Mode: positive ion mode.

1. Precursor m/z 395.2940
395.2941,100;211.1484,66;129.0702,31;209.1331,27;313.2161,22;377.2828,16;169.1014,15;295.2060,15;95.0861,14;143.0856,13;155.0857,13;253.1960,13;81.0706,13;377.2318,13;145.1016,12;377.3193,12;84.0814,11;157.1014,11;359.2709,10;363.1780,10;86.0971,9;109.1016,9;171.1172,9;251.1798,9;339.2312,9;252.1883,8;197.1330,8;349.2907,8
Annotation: Mass differences fit H2O to 377.2828, C4H8 to 339.2312. Small ions: 169.1014 C13H13+, 155.0857 C12H11+, 143.0856 C11H11+, 129.0702 C10H9+, 95.0861 C7H11+. Elutes at 7.1 min.

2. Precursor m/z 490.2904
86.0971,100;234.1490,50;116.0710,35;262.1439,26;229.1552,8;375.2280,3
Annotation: Likely formula C26H39N3O6 ([M+H]+, ion C26H40N3O6+). Class: Carboxylic acids and derivatives. Elutes at 6.8 min.

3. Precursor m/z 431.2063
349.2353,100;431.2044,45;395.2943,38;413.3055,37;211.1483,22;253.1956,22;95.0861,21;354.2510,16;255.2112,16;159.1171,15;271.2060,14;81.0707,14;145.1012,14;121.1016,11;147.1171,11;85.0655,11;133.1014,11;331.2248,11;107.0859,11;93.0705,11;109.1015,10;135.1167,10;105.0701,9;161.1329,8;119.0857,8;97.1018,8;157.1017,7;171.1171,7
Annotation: Best ion formula, uncertain: C24H31O7+. Elutes at 7.1 min.

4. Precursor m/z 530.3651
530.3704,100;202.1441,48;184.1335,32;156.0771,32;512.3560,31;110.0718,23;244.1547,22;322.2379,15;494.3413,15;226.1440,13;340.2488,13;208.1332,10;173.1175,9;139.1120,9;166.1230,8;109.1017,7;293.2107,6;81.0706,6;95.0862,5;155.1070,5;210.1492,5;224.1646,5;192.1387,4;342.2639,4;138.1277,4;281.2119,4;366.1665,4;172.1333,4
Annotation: Mass differences fit H2O to 512.3560. Small ions: 156.0771 C6H10N3O2+, 138.1277 C9H16N+, 109.1017 C8H13+, 95.0862 C7H11+, 81.0706 C6H9+. Elutes at 6.5 min.

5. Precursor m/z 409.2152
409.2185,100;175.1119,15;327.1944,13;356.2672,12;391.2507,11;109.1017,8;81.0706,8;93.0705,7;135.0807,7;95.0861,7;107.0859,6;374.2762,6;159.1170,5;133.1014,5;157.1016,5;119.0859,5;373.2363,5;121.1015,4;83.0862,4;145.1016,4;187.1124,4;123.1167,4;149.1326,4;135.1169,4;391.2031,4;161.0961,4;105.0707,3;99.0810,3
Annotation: Small ions: 109.1017 C8H13+, 107.0859 C8H11+, 95.0861 C7H11+, 93.0705 C7H9+, 81.0706 C6H9+. Elutes at 7.0 min.

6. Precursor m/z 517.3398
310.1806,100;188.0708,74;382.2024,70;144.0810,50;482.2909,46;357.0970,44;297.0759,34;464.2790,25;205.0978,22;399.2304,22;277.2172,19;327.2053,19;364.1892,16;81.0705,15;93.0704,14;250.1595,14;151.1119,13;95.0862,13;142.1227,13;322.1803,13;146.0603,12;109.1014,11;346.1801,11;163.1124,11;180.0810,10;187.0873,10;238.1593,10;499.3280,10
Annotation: Small ions: 144.0810 C10H10N+, 109.1014 C8H13+, 95.0862 C7H11+, 93.0704 C7H9+, 81.0705 C6H9+. Elutes at 7.0 min.

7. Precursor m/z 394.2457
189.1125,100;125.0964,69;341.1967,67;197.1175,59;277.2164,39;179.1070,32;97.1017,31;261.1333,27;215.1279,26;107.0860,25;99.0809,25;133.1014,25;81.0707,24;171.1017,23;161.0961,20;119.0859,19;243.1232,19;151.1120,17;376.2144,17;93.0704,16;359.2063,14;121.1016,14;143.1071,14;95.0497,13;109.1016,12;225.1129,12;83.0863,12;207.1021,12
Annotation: Small ions: 133.1014 C10H13+, 125.0964 C8H13O+, 107.0860 C8H11+, 99.0809 C6H11O+, 97.1017 C7H13+. Tentative formulas, best first: C18H36NO8+ 0.14. Elutes at 6.9 min.

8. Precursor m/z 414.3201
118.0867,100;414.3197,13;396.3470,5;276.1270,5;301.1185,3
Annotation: Small ions: 118.0867 C5H12NO2+. Tentative formulas, best first: C23H44NO5+ 0.29. Elutes at 7.1 min.

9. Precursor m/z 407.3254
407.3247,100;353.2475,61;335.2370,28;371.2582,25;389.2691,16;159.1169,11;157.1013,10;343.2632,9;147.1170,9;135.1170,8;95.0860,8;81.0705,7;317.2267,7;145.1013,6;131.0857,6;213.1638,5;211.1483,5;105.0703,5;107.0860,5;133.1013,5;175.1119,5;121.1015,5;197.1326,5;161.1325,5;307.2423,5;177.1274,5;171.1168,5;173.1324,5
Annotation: Small ions: 159.1169 C12H15+, 157.1013 C12H13+, 147.1170 C11H15+, 135.1170 C10H15+, 95.0860 C7H11+. Elutes at 7.2 min.

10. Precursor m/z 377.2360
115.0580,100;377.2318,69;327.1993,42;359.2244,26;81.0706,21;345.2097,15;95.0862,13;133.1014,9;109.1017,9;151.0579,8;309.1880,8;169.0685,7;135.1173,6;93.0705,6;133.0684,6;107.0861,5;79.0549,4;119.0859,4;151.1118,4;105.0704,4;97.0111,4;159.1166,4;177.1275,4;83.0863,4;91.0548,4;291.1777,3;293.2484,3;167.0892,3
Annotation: Mass differences fit CH4O to 345.2097. Small ions: 135.1173 C10H15+, 133.1014 C10H13+, 109.1017 C8H13+, 95.0862 C7H11+, 81.0706 C6H9+. Tentative formulas, best first: C19H37O5S+ 0.49. Elutes at 7.4 min.

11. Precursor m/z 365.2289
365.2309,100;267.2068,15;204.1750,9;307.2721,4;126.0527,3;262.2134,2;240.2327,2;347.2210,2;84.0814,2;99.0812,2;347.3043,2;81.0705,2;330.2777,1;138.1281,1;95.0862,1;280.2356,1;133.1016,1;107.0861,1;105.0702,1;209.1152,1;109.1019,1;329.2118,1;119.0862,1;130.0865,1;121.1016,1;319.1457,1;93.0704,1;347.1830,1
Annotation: Small ions: 138.1281 C9H16N+, 99.0812 C6H11O+, 95.0862 C7H11+, 84.0814 C5H10N+, 81.0705 C6H9+. Tentative formulas, best first: C16H33N2O7+ 0.52. Top candidate: [M+H]+ of C16H32N2O7. Elutes at 7.2 min.

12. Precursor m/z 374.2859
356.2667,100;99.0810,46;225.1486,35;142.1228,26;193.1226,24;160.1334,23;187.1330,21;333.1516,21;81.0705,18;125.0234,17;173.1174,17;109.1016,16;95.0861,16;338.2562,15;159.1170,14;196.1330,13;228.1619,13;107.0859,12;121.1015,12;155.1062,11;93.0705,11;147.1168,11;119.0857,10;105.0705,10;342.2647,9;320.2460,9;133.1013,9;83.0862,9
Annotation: Small ions: 159.1170 C12H15+, 109.1016 C8H13+, 99.0810 C6H11O+, 95.0861 C7H11+, 81.0705 C6H9+. Elutes at 7.1 min.

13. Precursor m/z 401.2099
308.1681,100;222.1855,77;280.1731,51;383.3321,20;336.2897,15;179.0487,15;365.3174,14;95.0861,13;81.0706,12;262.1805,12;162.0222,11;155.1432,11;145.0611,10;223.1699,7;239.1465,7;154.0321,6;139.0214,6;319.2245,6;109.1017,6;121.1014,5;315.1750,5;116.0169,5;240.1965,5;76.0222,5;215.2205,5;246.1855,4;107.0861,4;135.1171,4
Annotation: Likely formula C19H32N2O5S ([M+H]+, ion C19H33N2O5S+). Class: Carboxylic acids and derivatives. Elutes at 7.1 min.

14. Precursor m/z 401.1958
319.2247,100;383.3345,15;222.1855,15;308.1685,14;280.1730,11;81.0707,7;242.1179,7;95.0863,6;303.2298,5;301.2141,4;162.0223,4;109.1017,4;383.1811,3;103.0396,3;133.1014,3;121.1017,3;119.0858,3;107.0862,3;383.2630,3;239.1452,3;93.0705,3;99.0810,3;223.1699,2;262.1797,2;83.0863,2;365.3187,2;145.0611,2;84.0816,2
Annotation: Small ions: 95.0863 C7H11+, 81.0707 C6H9+. Elutes at 7.0 min.

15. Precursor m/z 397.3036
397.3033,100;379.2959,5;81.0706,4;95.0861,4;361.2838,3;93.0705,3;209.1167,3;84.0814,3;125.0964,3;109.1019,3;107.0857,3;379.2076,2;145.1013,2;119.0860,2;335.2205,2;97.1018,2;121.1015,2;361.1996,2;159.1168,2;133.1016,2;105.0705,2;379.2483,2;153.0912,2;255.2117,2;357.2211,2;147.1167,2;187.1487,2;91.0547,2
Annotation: Mass differences fit 2 H2O to 361.2838. Small ions: 125.0964 C8H13O+, 95.0861 C7H11+, 93.0705 C7H9+, 84.0814 C5H10N+, 81.0706 C6H9+. Elutes at 6.7 min.

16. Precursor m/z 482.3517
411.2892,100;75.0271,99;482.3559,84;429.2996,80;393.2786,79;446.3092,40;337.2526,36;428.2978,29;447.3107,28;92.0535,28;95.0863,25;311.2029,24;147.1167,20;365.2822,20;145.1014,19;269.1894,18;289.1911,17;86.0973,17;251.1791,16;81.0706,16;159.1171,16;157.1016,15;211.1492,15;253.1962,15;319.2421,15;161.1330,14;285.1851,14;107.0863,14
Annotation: Small ions: 147.1167 C11H15+, 145.1014 C11H13+, 95.0863 C7H11+, 86.0973 C5H12N+, 81.0706 C6H9+. Elutes at 7.0 min.

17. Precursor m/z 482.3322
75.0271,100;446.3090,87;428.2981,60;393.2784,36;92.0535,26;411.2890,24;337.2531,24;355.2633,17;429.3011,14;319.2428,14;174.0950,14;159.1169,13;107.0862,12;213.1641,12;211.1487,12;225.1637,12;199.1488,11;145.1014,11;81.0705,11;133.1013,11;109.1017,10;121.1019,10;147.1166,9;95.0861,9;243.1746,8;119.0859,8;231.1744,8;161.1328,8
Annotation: [M+H]+ of C27H47NO4S; best candidate, uncertain: CSCCNC(=O)CCC(C)C1CCC2C3C(O)C(O)C4CC(O)CCC4(C)C3CCC12C. Class: Steroids and steroid derivatives. Elutes at 6.7 min.
Chance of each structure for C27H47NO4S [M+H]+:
0.53 CSCCNC(=O)CCC(C)C1CCC2C3C(O)C(O)C4CC(O)CCC4(C)C3CCC12C
0.17 CSCCNC(=O)CCC(C)C1CCC2C3C(O)CC4CC(O)CCC4(C)C3CC(O)C12C
0.30 none of these

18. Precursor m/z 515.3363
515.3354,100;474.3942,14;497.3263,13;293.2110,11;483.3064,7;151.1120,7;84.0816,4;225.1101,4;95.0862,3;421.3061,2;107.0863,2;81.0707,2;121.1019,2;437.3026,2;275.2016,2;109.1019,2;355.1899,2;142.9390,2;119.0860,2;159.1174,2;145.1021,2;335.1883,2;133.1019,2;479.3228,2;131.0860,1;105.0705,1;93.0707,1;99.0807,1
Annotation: Mass differences fit H2O to 497.3263. Small ions: 121.1019 C9H13+, 107.0863 C8H11+, 95.0862 C7H11+, 84.0816 C5H10N+, 81.0707 C6H9+. Elutes at 7.2 min.

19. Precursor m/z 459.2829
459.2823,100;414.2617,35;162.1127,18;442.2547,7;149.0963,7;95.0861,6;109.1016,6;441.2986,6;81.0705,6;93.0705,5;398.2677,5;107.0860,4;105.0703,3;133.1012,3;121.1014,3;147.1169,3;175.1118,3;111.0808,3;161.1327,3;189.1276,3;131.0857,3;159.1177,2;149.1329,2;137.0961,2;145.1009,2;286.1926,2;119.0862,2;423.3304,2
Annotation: Mass differences fit CH3NO to 414.2617. Likely formula C24H40N2O5 ([M+Na]+, ion C24H40N2NaO5+). Elutes at 7.4 min.

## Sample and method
Organism: Mus musculus
Instrument: Q Exactive
Study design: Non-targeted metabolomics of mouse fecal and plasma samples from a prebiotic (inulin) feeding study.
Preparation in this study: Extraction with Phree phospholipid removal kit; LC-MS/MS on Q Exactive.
This injection: extract: Phree phospholipid removal kit; treatment: inulin prebiotic; material: feces
Dataset: Plasma and Fecal Samples
Tags: metabolomics, plasma
